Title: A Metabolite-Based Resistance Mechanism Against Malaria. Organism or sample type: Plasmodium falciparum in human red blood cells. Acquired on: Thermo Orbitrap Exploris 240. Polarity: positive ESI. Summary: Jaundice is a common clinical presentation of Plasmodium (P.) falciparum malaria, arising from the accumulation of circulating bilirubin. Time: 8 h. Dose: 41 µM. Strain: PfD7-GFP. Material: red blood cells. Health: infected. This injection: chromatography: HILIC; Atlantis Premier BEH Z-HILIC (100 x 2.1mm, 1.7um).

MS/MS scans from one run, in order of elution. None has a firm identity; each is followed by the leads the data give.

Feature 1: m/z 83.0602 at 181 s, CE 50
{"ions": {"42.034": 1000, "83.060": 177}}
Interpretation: The ion is C4H7N2+. A better scan would help confirm this.
Fragment ions: 42.034 C2H4N+ (C2H3N lost) | 83.060 C4H7N2+ (precursor)

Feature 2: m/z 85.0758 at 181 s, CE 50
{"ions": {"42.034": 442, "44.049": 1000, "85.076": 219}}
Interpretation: The ion is C4H9N2+.
Fragment ions: 42.034 C2H4N+ (C2H5N lost) | 44.049 C2H6N+ (C2H3N lost) | 85.076 C4H9N2+ (precursor)

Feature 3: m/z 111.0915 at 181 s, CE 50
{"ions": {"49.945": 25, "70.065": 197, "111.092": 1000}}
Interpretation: The ion is C6H11N2+. A better scan would help confirm this.
Fragment ions: 70.065 C4H8N+ (C2H3N lost) | 111.092 C6H11N2+ (precursor)

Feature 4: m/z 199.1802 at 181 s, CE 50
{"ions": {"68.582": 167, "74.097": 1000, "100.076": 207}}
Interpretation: Ion C11H23N2O+, likely [M+H]+ of C11H22N2O; structure open. Class: Organic carbonic acids and derivatives.
Ranked candidates for C11H22N2O [M+H]+: 3-cyclohexyl-1,1-diethylurea, CCN(CC)C(=O)NC1CCCCC1, p=21% | not listed, p=79%
Fragment ions: 74.097 C4H12N+ | 100.076 C5H10NO+ (C6H13N lost)

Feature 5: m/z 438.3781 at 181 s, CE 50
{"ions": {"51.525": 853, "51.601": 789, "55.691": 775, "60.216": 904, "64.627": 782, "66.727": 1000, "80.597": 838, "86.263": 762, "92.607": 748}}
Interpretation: Ion formula probably C23H52NO6+. A better scan would help confirm this. Some main peaks are unassigned, so the spectrum may be mixed.

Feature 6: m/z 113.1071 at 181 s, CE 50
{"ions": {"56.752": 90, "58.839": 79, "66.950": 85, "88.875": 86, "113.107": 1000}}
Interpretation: The ion is C6H13N2+. A better scan would help confirm this.

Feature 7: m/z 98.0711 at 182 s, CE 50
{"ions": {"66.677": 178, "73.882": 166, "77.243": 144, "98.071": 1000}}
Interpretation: The ion is C4H8N3+. A better scan would help confirm this.

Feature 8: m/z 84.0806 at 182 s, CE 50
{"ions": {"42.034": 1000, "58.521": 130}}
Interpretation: The ion is C5H10N+. A better scan would help confirm this.
Fragment ions: 42.034 C2H4N+ (C3H6 lost)

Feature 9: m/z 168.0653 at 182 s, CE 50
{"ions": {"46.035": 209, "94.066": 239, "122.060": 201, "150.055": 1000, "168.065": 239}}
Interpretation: Ion C8H10NO3+, likely [M+H]+ of C8H9NO3; structure open.
Ranked candidates for C8H9NO3 [M+H]+: 2-Amino-3-methoxybenzoic acid, COc1cccc(C(=O)O)c1N, p=34% | Pyridoxal, Cc1ncc(CO)c(C=O)c1O, p=5% | not listed, p=61%
Fragment ions: 94.066 C6H8N+ (C2H2O3 lost) | 122.060 C7H8NO+ (CH2O2 lost) | 150.055 C8H8NO2+ (H2O lost) | 168.065 C8H10NO3+ (precursor)

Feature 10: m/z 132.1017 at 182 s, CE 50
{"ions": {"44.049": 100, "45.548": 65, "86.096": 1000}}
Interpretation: Ion C6H14NO2+, likely [M+H]+ of C6H13NO2; structure open. Class: Carboxylic acids and derivatives.
Ranked candidates for C6H13NO2 [M+H]+: Leucine, CC(C)CC(N)C(=O)O, p=38% | not listed, p=62%
Fragment ions: 44.049 C2H6N+ (C4H8O2 lost) | 86.096 C5H12N+ (CH2O2 lost)

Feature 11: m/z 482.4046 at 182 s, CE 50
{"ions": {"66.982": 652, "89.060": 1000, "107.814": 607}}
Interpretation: Ion formula probably C25H56NO7+. A better scan would help confirm this. Some main peaks are unassigned, so the spectrum may be mixed.

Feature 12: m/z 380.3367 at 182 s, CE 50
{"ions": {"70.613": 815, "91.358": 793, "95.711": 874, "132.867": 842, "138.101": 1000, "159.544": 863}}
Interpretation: Ion formula probably C20H46NO5+. A better scan would help confirm this. Some main peaks are unassigned, so the spectrum may be mixed.

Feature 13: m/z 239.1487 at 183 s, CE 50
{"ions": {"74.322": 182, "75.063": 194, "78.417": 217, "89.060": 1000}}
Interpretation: Tentatively pentaethylene glycol, OCCOCCOCCOCCOCCO (C10H22O6, [M+H]+). A better scan would help confirm this.
Ranked candidates for C10H22O6 [M+H]+: pentaethylene glycol, OCCOCCOCCOCCOCCO, p=55% | not listed, p=45%
Fragment ions: 89.060 C4H9O2+

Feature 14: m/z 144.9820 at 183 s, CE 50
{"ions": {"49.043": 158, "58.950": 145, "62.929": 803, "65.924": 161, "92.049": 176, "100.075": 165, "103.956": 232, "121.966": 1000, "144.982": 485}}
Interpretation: Reads as inorganic or metal-containing ion. A better scan would help confirm this.

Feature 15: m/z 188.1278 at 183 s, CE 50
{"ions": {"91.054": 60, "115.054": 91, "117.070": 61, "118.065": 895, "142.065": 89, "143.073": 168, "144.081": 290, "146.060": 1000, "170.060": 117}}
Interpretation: The ion is C9H18NO3+. A better scan would help confirm this. Some main peaks are unassigned, so the spectrum may be mixed. The spectrum may be mixed.

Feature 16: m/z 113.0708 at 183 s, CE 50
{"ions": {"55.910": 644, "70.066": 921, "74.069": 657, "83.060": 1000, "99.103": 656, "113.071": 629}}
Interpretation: Ion C5H9N2O+, likely [M+H]+ of C5H8N2O; structure open. The spectrum may be mixed.

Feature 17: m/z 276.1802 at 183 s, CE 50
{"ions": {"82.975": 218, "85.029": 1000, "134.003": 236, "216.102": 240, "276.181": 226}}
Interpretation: The ion is C13H26NO5+. A better scan would help confirm this.
Fragment ions: 85.029 C4H5O2+ | 276.181 C13H26NO5+ (precursor)

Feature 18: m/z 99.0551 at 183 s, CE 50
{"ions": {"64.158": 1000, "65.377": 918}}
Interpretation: Ion formula probably C4H7N2O+. This ion alone may not settle the call. Some main peaks are unassigned, so the spectrum may be mixed.

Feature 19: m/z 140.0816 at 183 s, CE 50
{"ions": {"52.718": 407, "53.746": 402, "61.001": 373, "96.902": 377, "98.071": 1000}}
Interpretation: Ion C6H10N3O+, likely [M+H]+ of C6H9N3O; structure open. Some main peaks are unassigned, so the spectrum may be mixed.

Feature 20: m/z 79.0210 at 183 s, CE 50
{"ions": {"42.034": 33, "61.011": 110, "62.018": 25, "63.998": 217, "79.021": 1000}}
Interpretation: Likely Dimethyl sulfoxide, C[S+](C)[O-] (C2H6OS, [M+H]+).
Ranked candidates for C2H6OS [M+H]+: Dimethyl sulfoxide, C[S+](C)[O-], p=90% | not listed, p=10%
Fragment ions: 61.011 C2H5S+ (H2O lost) | 79.021 C2H7OS+ (precursor)

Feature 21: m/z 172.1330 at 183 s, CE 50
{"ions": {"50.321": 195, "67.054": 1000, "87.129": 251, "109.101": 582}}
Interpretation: The ion is C9H18NO2+.
Fragment ions: 67.054 C5H7+ | 109.101 C8H13+ (CH5NO2 lost)

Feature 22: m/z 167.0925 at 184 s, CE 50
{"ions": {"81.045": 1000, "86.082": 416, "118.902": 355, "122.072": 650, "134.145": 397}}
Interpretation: Ion C7H11N4O+, likely [M+H]+ of C7H10N4O; structure open.
Ranked candidates for C7H10N4O [M+H]+: 4-amino-5-formamidomethyl-2-methylpyrimidine, Cc1ncc(CNC=O)c(N)n1, p=47% | 3-methyl-7,8-dihydro-4H-imidazo[4,5-d][1,3]diazepin-8-ol, Cn1cnc2c1NC=NCC2O, p=8% | not listed, p=45%
Fragment ions: 81.045 C4H5N2+ (C3H6N2O lost) | 122.072 C6H8N3+ (CH3NO lost)

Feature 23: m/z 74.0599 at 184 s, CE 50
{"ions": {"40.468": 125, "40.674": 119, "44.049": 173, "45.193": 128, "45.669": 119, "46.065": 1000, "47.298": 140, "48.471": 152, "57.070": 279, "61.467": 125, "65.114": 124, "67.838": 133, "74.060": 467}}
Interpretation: Ion C3H8NO+, likely [M+H]+ of C3H7NO; structure open. The spectrum may be mixed.

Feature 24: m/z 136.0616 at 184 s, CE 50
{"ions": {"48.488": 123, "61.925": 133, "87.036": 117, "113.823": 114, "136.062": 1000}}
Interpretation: The ion is C5H6N5+. A better scan would help confirm this.

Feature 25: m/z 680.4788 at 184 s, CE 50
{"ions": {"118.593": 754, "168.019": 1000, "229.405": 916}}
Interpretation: Ion formula probably C42H67NO4P+. This ion alone may not settle the call. Some main peaks are unassigned, so the spectrum may be mixed.

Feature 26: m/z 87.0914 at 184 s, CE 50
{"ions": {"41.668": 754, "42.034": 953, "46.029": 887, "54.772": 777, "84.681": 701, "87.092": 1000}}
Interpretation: Ion formula probably C4H11N2+. Some main peaks are unassigned, so the spectrum may be mixed. The spectrum may be mixed.

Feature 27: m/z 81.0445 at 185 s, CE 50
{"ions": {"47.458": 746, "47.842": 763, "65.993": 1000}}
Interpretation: The ion is C4H5N2+. A better scan would help confirm this. The spectrum may be mixed.

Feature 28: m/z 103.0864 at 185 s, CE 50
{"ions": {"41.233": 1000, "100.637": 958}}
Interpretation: The ion is C4H11N2O+. A better scan would help confirm this. Some main peaks are unassigned, so the spectrum may be mixed.

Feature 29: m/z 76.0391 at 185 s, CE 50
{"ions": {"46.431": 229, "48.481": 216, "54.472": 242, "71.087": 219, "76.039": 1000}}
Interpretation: Ion formula probably C2H6NO2+. A better scan would help confirm this.
